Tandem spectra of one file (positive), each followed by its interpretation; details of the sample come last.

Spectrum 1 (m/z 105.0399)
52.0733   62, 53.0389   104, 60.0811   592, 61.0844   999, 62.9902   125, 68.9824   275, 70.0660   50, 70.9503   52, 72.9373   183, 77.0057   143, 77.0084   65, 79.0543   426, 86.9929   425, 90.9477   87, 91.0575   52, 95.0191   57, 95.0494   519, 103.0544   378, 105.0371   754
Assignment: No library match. No confident formula. Retention 1.9 min.

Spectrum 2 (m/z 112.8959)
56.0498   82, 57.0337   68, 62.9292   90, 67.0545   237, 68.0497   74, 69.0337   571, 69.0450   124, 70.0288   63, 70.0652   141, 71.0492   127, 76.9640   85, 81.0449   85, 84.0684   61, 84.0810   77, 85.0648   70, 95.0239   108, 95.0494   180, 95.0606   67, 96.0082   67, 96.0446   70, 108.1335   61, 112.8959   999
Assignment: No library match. No confident formula. Retention 1.9 min.

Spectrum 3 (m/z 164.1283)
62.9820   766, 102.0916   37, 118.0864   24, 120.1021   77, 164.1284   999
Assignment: Ion formula probably C7H18NO3+. This scan alone may not settle the call. Retention 1.9 min.

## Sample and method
Mass spectrometer: Q Exactive HF
Run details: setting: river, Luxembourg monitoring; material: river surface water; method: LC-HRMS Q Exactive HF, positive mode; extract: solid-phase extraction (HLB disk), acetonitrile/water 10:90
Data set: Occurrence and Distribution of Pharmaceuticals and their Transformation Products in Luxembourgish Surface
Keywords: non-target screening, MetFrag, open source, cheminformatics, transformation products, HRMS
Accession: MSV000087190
